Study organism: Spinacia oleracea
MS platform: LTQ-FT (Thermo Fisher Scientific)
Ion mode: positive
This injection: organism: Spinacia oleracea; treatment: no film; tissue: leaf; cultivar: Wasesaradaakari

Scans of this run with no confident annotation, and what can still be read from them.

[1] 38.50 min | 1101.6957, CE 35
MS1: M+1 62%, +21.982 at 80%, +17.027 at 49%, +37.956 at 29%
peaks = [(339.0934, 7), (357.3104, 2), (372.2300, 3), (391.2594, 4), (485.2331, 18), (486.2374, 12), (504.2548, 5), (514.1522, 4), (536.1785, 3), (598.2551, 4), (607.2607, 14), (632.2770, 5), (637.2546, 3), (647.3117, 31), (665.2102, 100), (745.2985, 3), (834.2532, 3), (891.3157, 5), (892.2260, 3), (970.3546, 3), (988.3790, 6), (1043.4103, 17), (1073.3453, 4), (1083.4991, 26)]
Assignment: Tentative composition C60H93N8O11+. Confidence 0.66.
Possible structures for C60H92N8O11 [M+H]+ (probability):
- 32% Aureobasidin A, CCC(C)C1NC(=O)C2CCCN2C(=O)C(Cc2ccccc2)N(C)C(=O)C(Cc2ccccc2)NC(=O)C(C(C)C)N(C)C(=O)C(C(C)CC)OC(=O)C(C(C)(C)O)N(C)C(=O)C(CC(C)C)NC(=O)C(C(C)C)N(C)C1=O
- 3% CCC(C)C1OC(=O)C(C(C)(C)O)N(C)C(=O)C(CC(C)C)NC(=O)C(C(C)C)N(C)C(=O)C(CC(C)C)NC(=O)C2CCCN2C(=O)C(Cc2ccccc2)N(C)C(=O)C(Cc2ccccc2)NC(=O)C(C(C)C)N(C)C1=O
- 65% not listed

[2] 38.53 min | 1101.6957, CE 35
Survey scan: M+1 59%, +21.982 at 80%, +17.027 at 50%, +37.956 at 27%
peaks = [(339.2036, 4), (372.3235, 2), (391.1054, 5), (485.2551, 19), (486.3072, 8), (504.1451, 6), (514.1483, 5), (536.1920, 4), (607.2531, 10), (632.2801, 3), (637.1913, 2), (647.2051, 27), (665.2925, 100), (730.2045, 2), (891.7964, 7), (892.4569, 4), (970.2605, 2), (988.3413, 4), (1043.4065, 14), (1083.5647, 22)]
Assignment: Tentatively Aureobasidin A, CCC(C)C1NC(=O)C2CCCN2C(=O)C(Cc2ccccc2)N(C)C(=O)C(Cc2ccccc2)NC(=O)C(C(C)C)N(C)C(=O)C(C(C)CC)OC(=O)C(C(C)(C)O)N(C)C(=O)C(CC(C)C)NC(=O)C(C(C)C)N(C)C1=O or a related isomer (C60H92N8O11, [M+H]+). Likely class: Peptidomimetics. A better scan would help confirm this. Confidence 0.52.
Possible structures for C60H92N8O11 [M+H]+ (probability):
- 52% Aureobasidin A, CCC(C)C1NC(=O)C2CCCN2C(=O)C(Cc2ccccc2)N(C)C(=O)C(Cc2ccccc2)NC(=O)C(C(C)C)N(C)C(=O)C(C(C)CC)OC(=O)C(C(C)(C)O)N(C)C(=O)C(CC(C)C)NC(=O)C(C(C)C)N(C)C1=O
- 9% CCC(C)C1OC(=O)C(C(C)(C)O)N(C)C(=O)C(CC(C)C)NC(=O)C(C(C)C)N(C)C(=O)C(CC(C)C)NC(=O)C2CCCN2C(=O)C(Cc2ccccc2)N(C)C(=O)C(Cc2ccccc2)NC(=O)C(C(C)C)N(C)C1=O
- 4% CCC(C)C1NC(=O)C2CCCN2C(=O)C(Cc2ccccc2)N(C)C(=O)C(Cc2ccccc2)NC(=O)C(C(C)C)N(C)C(=O)C(C(C)CC)OC(=O)C(C(O)CC)N(C)C(=O)C(CC(C)C)NC(=O)C(C(C)C)N(C)C1=O
- 4% CCC(C)C1N=C(O)C2CCCN2C(=O)C(C(O)c2ccccc2)N(C)C(=O)C(Cc2ccccc2)N=C(O)C(C(C)C)N(C)C(=O)C(C(C)CC)OC(=O)C(C(C)C)N(C)C(=O)C(CC(C)C)N=C(O)C(C(C)C)N(C)C1=O
- 3% CCC(C)C1NC(=O)C2CCCN2C(=O)C(Cc2ccccc2)N(C)C(=O)C(Cc2ccccc2)NC(=O)C(C(C)C)N(C)C(=O)C(C(C)CC)OC(=O)C(C(C)CO)N(C)C(=O)C(CC(C)C)NC(=O)C(C(C)C)N(C)C1=O
- 28% not listed
Peak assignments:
- 647.2051: C31H31N6O10+

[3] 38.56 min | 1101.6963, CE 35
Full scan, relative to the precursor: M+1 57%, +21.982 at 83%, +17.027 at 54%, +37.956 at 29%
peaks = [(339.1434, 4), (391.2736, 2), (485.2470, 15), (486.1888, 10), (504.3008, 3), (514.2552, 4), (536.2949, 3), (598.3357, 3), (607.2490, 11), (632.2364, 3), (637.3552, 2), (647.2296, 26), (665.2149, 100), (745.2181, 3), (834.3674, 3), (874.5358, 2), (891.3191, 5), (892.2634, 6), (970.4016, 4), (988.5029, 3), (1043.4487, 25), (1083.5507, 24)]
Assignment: Tentatively Aureobasidin A, CCC(C)C1NC(=O)C2CCCN2C(=O)C(Cc2ccccc2)N(C)C(=O)C(Cc2ccccc2)NC(=O)C(C(C)C)N(C)C(=O)C(C(C)CC)OC(=O)C(C(C)(C)O)N(C)C(=O)C(CC(C)C)NC(=O)C(C(C)C)N(C)C1=O or a related isomer (C60H92N8O11, [M+H]+). Likely class: Peptidomimetics. A better scan would help confirm this. Confidence 0.52.
Possible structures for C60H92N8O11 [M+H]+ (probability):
- 52% Aureobasidin A, CCC(C)C1NC(=O)C2CCCN2C(=O)C(Cc2ccccc2)N(C)C(=O)C(Cc2ccccc2)NC(=O)C(C(C)C)N(C)C(=O)C(C(C)CC)OC(=O)C(C(C)(C)O)N(C)C(=O)C(CC(C)C)NC(=O)C(C(C)C)N(C)C1=O
- 9% CCC(C)C1OC(=O)C(C(C)(C)O)N(C)C(=O)C(CC(C)C)NC(=O)C(C(C)C)N(C)C(=O)C(CC(C)C)NC(=O)C2CCCN2C(=O)C(Cc2ccccc2)N(C)C(=O)C(Cc2ccccc2)NC(=O)C(C(C)C)N(C)C1=O
- 4% CCC(C)C1NC(=O)C2CCCN2C(=O)C(Cc2ccccc2)N(C)C(=O)C(Cc2ccccc2)NC(=O)C(C(C)C)N(C)C(=O)C(C(C)CC)OC(=O)C(C(O)CC)N(C)C(=O)C(CC(C)C)NC(=O)C(C(C)C)N(C)C1=O
- 4% CCC(C)C1N=C(O)C2CCCN2C(=O)C(C(O)c2ccccc2)N(C)C(=O)C(Cc2ccccc2)N=C(O)C(C(C)C)N(C)C(=O)C(C(C)CC)OC(=O)C(C(C)C)N(C)C(=O)C(CC(C)C)N=C(O)C(C(C)C)N(C)C1=O
- 3% CCC(C)C1NC(=O)C2CCCN2C(=O)C(Cc2ccccc2)N(C)C(=O)C(Cc2ccccc2)NC(=O)C(C(C)C)N(C)C(=O)C(C(C)CC)OC(=O)C(C(C)CO)N(C)C(=O)C(CC(C)C)NC(=O)C(C(C)C)N(C)C1=O
- 28% not listed
Peak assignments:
- 665.2149: C31H33N6O11+

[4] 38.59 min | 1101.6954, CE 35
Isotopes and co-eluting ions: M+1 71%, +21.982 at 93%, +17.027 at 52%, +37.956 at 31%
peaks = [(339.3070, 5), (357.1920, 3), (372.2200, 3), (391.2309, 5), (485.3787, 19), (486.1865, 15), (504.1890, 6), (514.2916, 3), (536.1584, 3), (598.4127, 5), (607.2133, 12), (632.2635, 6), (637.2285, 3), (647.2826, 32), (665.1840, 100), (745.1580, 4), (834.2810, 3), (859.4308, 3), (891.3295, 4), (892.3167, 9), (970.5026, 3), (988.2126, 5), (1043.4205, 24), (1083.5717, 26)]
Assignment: Tentative composition C60H93N8O11+. A better scan would help confirm this. Much of the strong signal is not assigned to this ion.

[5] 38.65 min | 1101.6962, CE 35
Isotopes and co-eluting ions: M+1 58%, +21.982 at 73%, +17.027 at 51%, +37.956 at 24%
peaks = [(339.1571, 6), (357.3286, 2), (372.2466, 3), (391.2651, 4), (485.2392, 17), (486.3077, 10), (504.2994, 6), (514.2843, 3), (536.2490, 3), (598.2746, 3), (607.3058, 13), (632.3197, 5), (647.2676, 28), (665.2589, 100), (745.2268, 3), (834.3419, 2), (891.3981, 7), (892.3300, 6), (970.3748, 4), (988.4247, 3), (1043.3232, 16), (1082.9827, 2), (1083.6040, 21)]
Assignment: Tentatively Aureobasidin A, CCC(C)C1NC(=O)C2CCCN2C(=O)C(Cc2ccccc2)N(C)C(=O)C(Cc2ccccc2)NC(=O)C(C(C)C)N(C)C(=O)C(C(C)CC)OC(=O)C(C(C)(C)O)N(C)C(=O)C(CC(C)C)NC(=O)C(C(C)C)N(C)C1=O or a related isomer (C60H92N8O11, [M+H]+). Confidence 0.56.
Possible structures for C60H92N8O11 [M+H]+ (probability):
- 56% Aureobasidin A, CCC(C)C1NC(=O)C2CCCN2C(=O)C(Cc2ccccc2)N(C)C(=O)C(Cc2ccccc2)NC(=O)C(C(C)C)N(C)C(=O)C(C(C)CC)OC(=O)C(C(C)(C)O)N(C)C(=O)C(CC(C)C)NC(=O)C(C(C)C)N(C)C1=O
- 44% not listed
Peak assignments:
- 665.2589: C32H37N6O10+

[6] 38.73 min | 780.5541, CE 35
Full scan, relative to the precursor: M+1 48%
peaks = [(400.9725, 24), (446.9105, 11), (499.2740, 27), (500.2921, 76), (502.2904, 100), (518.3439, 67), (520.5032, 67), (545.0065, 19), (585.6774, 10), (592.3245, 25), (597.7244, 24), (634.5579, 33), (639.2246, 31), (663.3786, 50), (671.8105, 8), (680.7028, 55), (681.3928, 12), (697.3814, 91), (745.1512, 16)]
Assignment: A weak lead: PC 36:5, C44H79NO8P, [M]+.

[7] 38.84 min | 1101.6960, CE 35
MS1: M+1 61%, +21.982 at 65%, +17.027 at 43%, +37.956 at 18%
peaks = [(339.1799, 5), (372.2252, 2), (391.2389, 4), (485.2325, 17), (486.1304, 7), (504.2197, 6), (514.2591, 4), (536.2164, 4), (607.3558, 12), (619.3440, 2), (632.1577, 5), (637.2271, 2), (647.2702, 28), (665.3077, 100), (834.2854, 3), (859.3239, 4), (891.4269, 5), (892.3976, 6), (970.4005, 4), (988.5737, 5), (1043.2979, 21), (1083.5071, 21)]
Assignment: Tentatively Aureobasidin A, CCC(C)C1NC(=O)C2CCCN2C(=O)C(Cc2ccccc2)N(C)C(=O)C(Cc2ccccc2)NC(=O)C(C(C)C)N(C)C(=O)C(C(C)CC)OC(=O)C(C(C)(C)O)N(C)C(=O)C(CC(C)C)NC(=O)C(C(C)C)N(C)C1=O or a related isomer (C60H92N8O11, [M+H]+). Confidence 0.52.
Possible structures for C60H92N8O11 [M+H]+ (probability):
- 32% Aureobasidin A, CCC(C)C1NC(=O)C2CCCN2C(=O)C(Cc2ccccc2)N(C)C(=O)C(Cc2ccccc2)NC(=O)C(C(C)C)N(C)C(=O)C(C(C)CC)OC(=O)C(C(C)(C)O)N(C)C(=O)C(CC(C)C)NC(=O)C(C(C)C)N(C)C1=O
- 3% CCC(C)C1OC(=O)C(C(C)(C)O)N(C)C(=O)C(CC(C)C)NC(=O)C(C(C)C)N(C)C(=O)C(CC(C)C)NC(=O)C2CCCN2C(=O)C(Cc2ccccc2)N(C)C(=O)C(Cc2ccccc2)NC(=O)C(C(C)C)N(C)C1=O
- 65% not listed
Peak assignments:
- 988.5737: C53H78N7O11+ (C7H15N lost)

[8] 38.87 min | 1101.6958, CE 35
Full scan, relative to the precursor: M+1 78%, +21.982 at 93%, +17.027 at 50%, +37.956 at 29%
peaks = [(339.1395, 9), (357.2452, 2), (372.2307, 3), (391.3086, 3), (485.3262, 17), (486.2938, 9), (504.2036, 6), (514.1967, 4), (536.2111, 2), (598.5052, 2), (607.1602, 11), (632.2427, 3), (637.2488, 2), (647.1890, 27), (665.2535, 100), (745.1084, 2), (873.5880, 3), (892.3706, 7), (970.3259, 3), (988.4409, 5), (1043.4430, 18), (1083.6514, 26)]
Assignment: Tentatively Aureobasidin A, CCC(C)C1NC(=O)C2CCCN2C(=O)C(Cc2ccccc2)N(C)C(=O)C(Cc2ccccc2)NC(=O)C(C(C)C)N(C)C(=O)C(C(C)CC)OC(=O)C(C(C)(C)O)N(C)C(=O)C(CC(C)C)NC(=O)C(C(C)C)N(C)C1=O or a related isomer (C60H92N8O11, [M+H]+). Confidence 0.56.
Possible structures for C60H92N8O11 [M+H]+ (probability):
- 56% Aureobasidin A, CCC(C)C1NC(=O)C2CCCN2C(=O)C(Cc2ccccc2)N(C)C(=O)C(Cc2ccccc2)NC(=O)C(C(C)C)N(C)C(=O)C(C(C)CC)OC(=O)C(C(C)(C)O)N(C)C(=O)C(CC(C)C)NC(=O)C(C(C)C)N(C)C1=O
- 44% not listed
Peak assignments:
- 665.2535: C32H37N6O10+

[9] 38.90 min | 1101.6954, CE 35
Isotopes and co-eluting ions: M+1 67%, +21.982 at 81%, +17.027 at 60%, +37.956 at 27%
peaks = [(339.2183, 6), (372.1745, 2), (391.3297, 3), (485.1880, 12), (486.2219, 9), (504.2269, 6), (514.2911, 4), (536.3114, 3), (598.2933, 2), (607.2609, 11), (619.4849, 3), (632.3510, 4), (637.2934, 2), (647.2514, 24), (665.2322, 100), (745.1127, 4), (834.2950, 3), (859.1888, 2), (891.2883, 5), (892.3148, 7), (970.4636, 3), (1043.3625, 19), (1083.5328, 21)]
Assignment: Tentatively Aureobasidin A, CCC(C)C1NC(=O)C2CCCN2C(=O)C(Cc2ccccc2)N(C)C(=O)C(Cc2ccccc2)NC(=O)C(C(C)C)N(C)C(=O)C(C(C)CC)OC(=O)C(C(C)(C)O)N(C)C(=O)C(CC(C)C)NC(=O)C(C(C)C)N(C)C1=O or a related isomer (C60H92N8O11, [M+H]+). Confidence 0.52.
Possible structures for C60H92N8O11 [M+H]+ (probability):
- 32% Aureobasidin A, CCC(C)C1NC(=O)C2CCCN2C(=O)C(Cc2ccccc2)N(C)C(=O)C(Cc2ccccc2)NC(=O)C(C(C)C)N(C)C(=O)C(C(C)CC)OC(=O)C(C(C)(C)O)N(C)C(=O)C(CC(C)C)NC(=O)C(C(C)C)N(C)C1=O
- 4% CCC(C)C1OC(=O)C(C(C)(C)O)N(C)C(=O)C(CC(C)C)NC(=O)C(C(C)C)N(C)C(=O)C(CC(C)C)NC(=O)C2CCCN2C(=O)C(Cc2ccccc2)N(C)C(=O)C(Cc2ccccc2)NC(=O)C(C(C)C)N(C)C1=O
- 64% not listed
Peak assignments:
- 665.2322: C30H33N8O10+

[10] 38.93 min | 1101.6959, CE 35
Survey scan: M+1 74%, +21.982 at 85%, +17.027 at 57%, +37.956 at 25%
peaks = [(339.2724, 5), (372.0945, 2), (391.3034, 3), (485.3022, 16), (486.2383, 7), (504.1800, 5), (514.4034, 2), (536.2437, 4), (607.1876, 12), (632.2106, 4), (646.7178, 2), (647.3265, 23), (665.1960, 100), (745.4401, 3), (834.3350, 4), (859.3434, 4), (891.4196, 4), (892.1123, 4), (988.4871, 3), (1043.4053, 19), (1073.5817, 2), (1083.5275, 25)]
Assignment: Tentatively Aureobasidin A, CCC(C)C1NC(=O)C2CCCN2C(=O)C(Cc2ccccc2)N(C)C(=O)C(Cc2ccccc2)NC(=O)C(C(C)C)N(C)C(=O)C(C(C)CC)OC(=O)C(C(C)(C)O)N(C)C(=O)C(CC(C)C)NC(=O)C(C(C)C)N(C)C1=O or a related isomer (C60H92N8O11, [M+H]+). Confidence 0.56.
Possible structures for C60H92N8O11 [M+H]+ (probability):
- 56% Aureobasidin A, CCC(C)C1NC(=O)C2CCCN2C(=O)C(Cc2ccccc2)N(C)C(=O)C(Cc2ccccc2)NC(=O)C(C(C)C)N(C)C(=O)C(C(C)CC)OC(=O)C(C(C)(C)O)N(C)C(=O)C(CC(C)C)NC(=O)C(C(C)C)N(C)C1=O
- 44% not listed
Peak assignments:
- 665.1960: C29H29N8O11+

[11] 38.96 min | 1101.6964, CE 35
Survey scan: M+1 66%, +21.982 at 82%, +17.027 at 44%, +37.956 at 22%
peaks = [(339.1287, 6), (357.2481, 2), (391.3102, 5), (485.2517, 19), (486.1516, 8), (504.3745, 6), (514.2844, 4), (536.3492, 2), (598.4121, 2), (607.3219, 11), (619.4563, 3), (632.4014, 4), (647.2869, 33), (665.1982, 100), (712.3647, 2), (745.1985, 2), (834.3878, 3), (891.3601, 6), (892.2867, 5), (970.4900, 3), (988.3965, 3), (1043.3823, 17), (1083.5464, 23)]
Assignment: Tentatively Aureobasidin A, CCC(C)C1NC(=O)C2CCCN2C(=O)C(Cc2ccccc2)N(C)C(=O)C(Cc2ccccc2)NC(=O)C(C(C)C)N(C)C(=O)C(C(C)CC)OC(=O)C(C(C)(C)O)N(C)C(=O)C(CC(C)C)NC(=O)C(C(C)C)N(C)C1=O or a related isomer (C60H92N8O11, [M+H]+). Confidence 0.52.
Peak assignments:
- 665.1982: C29H29N8O11+

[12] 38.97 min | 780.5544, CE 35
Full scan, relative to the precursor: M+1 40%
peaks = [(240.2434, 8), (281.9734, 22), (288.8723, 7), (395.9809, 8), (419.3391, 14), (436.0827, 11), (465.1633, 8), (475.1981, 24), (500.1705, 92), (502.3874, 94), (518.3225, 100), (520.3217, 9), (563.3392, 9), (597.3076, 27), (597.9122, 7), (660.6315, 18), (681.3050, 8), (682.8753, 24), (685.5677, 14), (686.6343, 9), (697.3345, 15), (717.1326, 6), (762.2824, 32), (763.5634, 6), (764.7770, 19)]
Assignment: A weak lead: PC 36:5, C44H79NO8P, [M]+. Much of the strong signal is not assigned to this ion.

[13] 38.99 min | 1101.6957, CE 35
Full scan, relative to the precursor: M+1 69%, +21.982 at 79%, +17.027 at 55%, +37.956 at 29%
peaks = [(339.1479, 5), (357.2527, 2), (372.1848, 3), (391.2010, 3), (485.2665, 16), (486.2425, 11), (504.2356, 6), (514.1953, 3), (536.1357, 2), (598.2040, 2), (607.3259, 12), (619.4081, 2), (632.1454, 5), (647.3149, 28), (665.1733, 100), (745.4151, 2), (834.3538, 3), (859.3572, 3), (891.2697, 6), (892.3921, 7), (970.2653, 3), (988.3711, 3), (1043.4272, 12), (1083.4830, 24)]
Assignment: Tentative composition C60H93N8O11+. Much of the strong signal is not assigned to this ion.

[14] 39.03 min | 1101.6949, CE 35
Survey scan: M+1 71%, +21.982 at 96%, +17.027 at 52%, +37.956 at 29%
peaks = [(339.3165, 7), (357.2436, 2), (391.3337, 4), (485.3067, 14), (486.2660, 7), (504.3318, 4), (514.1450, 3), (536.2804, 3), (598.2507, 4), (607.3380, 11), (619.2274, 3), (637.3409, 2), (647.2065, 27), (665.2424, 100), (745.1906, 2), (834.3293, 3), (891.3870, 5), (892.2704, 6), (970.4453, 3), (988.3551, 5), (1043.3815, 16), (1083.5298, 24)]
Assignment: Tentatively Aureobasidin A, CCC(C)C1NC(=O)C2CCCN2C(=O)C(Cc2ccccc2)N(C)C(=O)C(Cc2ccccc2)NC(=O)C(C(C)C)N(C)C(=O)C(C(C)CC)OC(=O)C(C(C)(C)O)N(C)C(=O)C(CC(C)C)NC(=O)C(C(C)C)N(C)C1=O or a related isomer (C60H92N8O11, [M+H]+). Confidence 0.56.
Possible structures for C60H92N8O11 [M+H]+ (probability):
- 56% Aureobasidin A, CCC(C)C1NC(=O)C2CCCN2C(=O)C(Cc2ccccc2)N(C)C(=O)C(Cc2ccccc2)NC(=O)C(C(C)C)N(C)C(=O)C(C(C)CC)OC(=O)C(C(C)(C)O)N(C)C(=O)C(CC(C)C)NC(=O)C(C(C)C)N(C)C1=O
- 3% CCC(C)C1OC(=O)C(C(C)(C)O)N(C)C(=O)C(CC(C)C)NC(=O)C(C(C)C)N(C)C(=O)C(CC(C)C)NC(=O)C2CCCN2C(=O)C(Cc2ccccc2)N(C)C(=O)C(Cc2ccccc2)NC(=O)C(C(C)C)N(C)C1=O
- 41% not listed
Peak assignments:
- 647.2065: C31H31N6O10+
- 665.2424: C33H37N4O11+

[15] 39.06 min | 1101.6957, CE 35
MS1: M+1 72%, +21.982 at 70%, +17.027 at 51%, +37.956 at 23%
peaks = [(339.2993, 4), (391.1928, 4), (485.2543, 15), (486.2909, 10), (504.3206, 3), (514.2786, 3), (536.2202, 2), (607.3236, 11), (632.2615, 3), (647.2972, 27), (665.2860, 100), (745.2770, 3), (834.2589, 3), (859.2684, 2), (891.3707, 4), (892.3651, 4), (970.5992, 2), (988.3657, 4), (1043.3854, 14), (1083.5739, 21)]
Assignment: Tentatively Aureobasidin A, CCC(C)C1NC(=O)C2CCCN2C(=O)C(Cc2ccccc2)N(C)C(=O)C(Cc2ccccc2)NC(=O)C(C(C)C)N(C)C(=O)C(C(C)CC)OC(=O)C(C(C)(C)O)N(C)C(=O)C(CC(C)C)NC(=O)C(C(C)C)N(C)C1=O or a related isomer (C60H92N8O11, [M+H]+). Confidence 0.56.
Possible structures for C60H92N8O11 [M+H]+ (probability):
- 56% Aureobasidin A, CCC(C)C1NC(=O)C2CCCN2C(=O)C(Cc2ccccc2)N(C)C(=O)C(Cc2ccccc2)NC(=O)C(C(C)C)N(C)C(=O)C(C(C)CC)OC(=O)C(C(C)(C)O)N(C)C(=O)C(CC(C)C)NC(=O)C(C(C)C)N(C)C1=O
- 44% not listed
